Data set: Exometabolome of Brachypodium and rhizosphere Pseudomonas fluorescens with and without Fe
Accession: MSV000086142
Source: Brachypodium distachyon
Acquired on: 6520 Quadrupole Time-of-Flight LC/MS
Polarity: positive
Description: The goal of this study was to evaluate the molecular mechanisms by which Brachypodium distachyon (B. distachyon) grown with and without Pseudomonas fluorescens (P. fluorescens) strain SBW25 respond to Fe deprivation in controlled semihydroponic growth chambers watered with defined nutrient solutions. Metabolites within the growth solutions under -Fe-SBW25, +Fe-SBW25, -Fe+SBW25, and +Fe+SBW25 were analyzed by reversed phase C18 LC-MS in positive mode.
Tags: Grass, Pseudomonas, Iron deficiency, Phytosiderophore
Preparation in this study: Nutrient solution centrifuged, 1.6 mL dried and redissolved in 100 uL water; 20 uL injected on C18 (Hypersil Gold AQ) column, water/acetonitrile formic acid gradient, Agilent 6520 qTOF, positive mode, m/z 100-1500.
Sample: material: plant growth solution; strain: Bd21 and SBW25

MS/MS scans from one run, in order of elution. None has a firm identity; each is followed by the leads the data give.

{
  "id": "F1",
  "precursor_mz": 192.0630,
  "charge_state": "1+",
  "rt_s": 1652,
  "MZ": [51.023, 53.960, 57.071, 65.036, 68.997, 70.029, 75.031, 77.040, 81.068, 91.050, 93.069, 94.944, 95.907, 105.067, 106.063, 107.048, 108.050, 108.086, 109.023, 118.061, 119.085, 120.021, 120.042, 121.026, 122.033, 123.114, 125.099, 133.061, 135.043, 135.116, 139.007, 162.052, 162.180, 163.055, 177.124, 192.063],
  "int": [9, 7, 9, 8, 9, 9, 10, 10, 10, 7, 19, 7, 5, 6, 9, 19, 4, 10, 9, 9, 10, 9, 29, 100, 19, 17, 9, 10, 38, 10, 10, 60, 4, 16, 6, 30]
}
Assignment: Best ion formula, uncertain: C10H10NO3+. This scan alone may not settle the call.

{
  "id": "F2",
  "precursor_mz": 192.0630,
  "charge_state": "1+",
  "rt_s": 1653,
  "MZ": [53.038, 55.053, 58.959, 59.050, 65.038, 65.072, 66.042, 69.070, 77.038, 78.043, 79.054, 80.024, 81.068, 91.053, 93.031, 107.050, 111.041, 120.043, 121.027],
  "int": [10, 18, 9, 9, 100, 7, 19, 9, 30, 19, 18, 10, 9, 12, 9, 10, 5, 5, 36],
  "ion": ["C4H5+", "", "", "", "C5H5+", "", "", "", "C6H5+", "", "C6H7+", "", "", "C7H7+", "", "", "", "C7H6NO+ (C3H4O2 lost)", "C7H5O2+ (C3H5NO lost)"]
}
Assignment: Best ion formula, uncertain: C10H10NO3+. This scan alone may not settle the call. Confidence 0.79.

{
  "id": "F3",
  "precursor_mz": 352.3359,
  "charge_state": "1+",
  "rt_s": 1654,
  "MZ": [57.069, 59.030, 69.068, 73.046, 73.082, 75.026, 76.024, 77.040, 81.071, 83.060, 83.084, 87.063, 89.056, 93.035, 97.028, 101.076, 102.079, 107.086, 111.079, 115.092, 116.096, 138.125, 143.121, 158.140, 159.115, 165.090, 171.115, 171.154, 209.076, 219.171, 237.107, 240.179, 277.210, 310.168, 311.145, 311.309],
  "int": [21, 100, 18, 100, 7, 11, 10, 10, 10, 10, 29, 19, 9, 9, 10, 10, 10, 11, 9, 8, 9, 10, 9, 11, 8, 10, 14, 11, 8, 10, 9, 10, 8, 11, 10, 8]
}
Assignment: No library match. Formula: undetermined. Low-mass fragments fit 83.060 C4H7N2+, 57.069 C4H9+.

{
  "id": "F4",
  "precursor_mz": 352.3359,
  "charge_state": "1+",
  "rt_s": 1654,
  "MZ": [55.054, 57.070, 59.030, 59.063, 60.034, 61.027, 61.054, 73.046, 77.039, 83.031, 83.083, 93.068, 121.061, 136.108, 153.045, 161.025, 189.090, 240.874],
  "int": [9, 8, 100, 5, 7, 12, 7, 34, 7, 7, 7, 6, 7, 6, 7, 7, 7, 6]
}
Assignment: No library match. Formula: undetermined. Low-mass fragments fit 61.027 C2H5O2+, 57.070 C4H9+, 55.054 C4H7+.

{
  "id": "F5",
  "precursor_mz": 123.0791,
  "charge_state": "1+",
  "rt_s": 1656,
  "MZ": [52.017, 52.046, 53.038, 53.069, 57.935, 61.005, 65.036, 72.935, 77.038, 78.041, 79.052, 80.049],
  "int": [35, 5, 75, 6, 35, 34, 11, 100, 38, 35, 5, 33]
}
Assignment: Likely formula C8H10O ([M+H]+, ion C8H11O+). Much of the strong signal is not assigned to this ion.

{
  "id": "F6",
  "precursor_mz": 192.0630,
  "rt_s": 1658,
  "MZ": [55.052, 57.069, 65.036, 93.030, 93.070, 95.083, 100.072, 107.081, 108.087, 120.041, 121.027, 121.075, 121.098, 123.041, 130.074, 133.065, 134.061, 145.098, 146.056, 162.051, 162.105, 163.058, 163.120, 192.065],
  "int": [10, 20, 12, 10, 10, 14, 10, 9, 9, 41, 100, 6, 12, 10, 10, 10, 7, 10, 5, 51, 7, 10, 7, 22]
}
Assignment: Best ion formula, uncertain: C10H10NO3+.

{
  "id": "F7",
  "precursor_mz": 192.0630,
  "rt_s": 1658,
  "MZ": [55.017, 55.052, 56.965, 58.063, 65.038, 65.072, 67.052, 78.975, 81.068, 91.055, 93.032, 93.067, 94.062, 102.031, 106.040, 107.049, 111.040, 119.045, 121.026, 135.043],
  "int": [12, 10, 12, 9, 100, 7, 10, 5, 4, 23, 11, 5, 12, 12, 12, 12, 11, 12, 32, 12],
  "ion": ["C3H3O+", "", "", "", "C5H5+", "", "", "", "", "", "C6H5O+ (C4H5NO2 lost)", "", "", "", "C7H6O+•", "C7H7O+ (C3H3NO2 lost)", "", "", "C7H5O2+ (C3H5NO lost)", "C8H7O2+ (C2H3NO lost)"]
}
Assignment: Best ion formula, uncertain: C10H10NO3+. This scan alone may not settle the call. Confidence 0.79.

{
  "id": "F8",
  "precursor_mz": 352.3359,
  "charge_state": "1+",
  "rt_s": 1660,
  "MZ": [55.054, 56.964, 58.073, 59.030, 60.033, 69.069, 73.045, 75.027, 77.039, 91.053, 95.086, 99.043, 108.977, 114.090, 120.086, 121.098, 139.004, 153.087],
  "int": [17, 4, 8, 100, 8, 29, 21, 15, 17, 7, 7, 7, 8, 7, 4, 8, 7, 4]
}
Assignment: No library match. Formula: undetermined. Low-mass fragments fit 95.086 C7H11+, 91.053 C7H7+, 69.069 C5H9+, 55.054 C4H7+.

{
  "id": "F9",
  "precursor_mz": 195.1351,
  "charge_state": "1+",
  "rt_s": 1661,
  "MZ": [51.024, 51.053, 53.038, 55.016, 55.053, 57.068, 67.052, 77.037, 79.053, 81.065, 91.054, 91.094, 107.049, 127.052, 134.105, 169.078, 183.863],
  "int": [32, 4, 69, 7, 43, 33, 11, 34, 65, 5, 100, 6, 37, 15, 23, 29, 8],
  "ion": ["", "", "C4H5+", "", "C4H7+", "", "", "C6H5+", "C6H7+", "", "C7H7+", "", "C7H7O+ (C5H12O lost)", "", "", "", ""]
}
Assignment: Likely formula C12H18O2 ([M+H]+, ion C12H19O2+). This scan alone may not settle the call. Confidence 0.79.
Structure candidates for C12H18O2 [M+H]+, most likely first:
(2,2-Diethoxyethyl)benzene, CCOC(Cc1ccccc1)OCC (31%)
(3-ethoxy-1-methoxypropyl)benzene, CCOCCC(OC)c1ccccc1 (3%)
other (66%)

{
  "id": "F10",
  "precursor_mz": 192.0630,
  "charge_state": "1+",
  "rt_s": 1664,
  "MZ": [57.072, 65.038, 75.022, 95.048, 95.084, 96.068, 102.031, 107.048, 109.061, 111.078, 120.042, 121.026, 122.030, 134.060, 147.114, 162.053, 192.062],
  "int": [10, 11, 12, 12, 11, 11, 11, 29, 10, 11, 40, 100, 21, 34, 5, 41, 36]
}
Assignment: Best ion formula, uncertain: C10H10NO3+. This scan alone may not settle the call. Much of the strong signal is not assigned to this ion.

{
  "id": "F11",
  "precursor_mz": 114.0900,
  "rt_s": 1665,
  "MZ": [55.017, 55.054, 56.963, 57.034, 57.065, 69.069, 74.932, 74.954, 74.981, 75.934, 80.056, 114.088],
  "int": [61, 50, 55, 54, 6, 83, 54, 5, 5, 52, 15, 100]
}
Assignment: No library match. Formula: undetermined. Precursor loses CH3NO to 69.069, C3H9N to 55.017. Low-mass fragments fit 69.069 C5H9+, 57.034 C3H5O+, 55.054 C4H7+, 55.017 C3H3O+.

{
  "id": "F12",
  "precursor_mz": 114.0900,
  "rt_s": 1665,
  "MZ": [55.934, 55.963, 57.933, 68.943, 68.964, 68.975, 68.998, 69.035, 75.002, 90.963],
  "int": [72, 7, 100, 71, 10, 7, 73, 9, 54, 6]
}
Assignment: Best ion formula, uncertain: C6H12NO+. This scan alone may not settle the call. Much of the strong signal is not assigned to this ion.

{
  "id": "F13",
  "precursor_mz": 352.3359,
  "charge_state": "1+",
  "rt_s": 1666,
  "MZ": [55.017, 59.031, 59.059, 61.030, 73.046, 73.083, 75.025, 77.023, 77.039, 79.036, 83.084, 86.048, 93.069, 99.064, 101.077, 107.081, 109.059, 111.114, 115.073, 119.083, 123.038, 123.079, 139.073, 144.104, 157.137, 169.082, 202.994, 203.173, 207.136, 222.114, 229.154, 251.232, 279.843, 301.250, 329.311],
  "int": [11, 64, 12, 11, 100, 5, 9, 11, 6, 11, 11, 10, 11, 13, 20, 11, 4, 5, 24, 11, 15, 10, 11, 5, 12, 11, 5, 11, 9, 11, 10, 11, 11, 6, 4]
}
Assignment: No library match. Formula: undetermined. Low-mass fragments fit 93.069 C7H9+, 77.039 C6H5+, 77.023 C2H5O3+, 59.059 C2H7N2+, 55.017 C3H3O+.

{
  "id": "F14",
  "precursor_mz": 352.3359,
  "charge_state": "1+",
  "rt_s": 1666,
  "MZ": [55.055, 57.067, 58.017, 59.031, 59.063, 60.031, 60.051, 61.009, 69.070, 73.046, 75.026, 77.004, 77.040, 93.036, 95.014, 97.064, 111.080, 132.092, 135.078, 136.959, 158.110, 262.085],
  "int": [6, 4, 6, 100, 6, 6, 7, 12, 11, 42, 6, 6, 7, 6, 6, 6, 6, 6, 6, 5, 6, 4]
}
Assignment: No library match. Formula: undetermined. Low-mass fragments fit 69.070 C5H9+, 55.055 C4H7+.

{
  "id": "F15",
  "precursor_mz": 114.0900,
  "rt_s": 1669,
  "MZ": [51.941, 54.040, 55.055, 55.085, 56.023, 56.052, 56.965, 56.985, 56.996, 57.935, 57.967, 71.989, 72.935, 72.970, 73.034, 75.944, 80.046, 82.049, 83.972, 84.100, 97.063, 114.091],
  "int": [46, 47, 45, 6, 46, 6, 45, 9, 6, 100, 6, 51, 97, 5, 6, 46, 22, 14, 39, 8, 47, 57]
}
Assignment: Best ion formula, uncertain: C6H12NO+. Much of the strong signal is not assigned to this ion.

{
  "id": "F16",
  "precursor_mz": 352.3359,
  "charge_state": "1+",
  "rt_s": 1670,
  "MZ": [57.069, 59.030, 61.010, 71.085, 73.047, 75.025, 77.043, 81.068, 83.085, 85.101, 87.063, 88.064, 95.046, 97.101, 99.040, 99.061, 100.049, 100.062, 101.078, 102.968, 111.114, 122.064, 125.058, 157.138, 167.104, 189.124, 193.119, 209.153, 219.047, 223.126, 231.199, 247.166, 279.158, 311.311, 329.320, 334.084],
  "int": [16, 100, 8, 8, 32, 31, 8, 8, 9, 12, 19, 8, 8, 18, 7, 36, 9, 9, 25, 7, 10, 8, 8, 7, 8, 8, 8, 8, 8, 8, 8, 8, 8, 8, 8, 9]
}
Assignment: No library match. Formula: undetermined. Low-mass fragments fit 100.049 C3H6N3O+, 85.101 C6H13+, 83.085 C6H11+, 71.085 C5H11+, 57.069 C4H9+.
